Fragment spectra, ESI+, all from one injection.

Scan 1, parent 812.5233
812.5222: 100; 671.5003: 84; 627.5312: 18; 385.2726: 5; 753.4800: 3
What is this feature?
Ion formula probably C47H75NO8P+. Retention 354 s.

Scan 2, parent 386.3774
369.3490: 100 C27H45+; 386.3767: 17 C27H48N+ (precursor); 147.1168: 12 C11H15+; 133.1044: 9; 161.1371: 8; 109.0992: 5; 369.1868: 5; 293.1786: 4; 79.0585: 2; 295.1890: 2
Best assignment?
Ion formula probably C27H48N+. Another ion of the same compound would help confirm this. Retention 365 s.

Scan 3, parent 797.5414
184.0729: 100 C5H15NO4P+; 786.4900: 47; 784.5793: 36; 362.2760: 29; 361.2745: 29; 785.5911: 27; 787.4845: 25; 786.5880: 23; 780.5453: 18 C43H77N2O8P+•; 737.4573: 15 C40H68NO9P+•; 185.0732: 15; 338.3006: 13; 645.4808: 11; 623.5104: 11; 791.5361: 9; 603.5311: 9; 656.5590: 9 C42H74NO4+; 339.3130: 8
Which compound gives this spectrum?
Ion formula probably C43H78N2O9P+. Retention 379 s.

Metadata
Method: positive ion mode
Run type: pooled QC
Project: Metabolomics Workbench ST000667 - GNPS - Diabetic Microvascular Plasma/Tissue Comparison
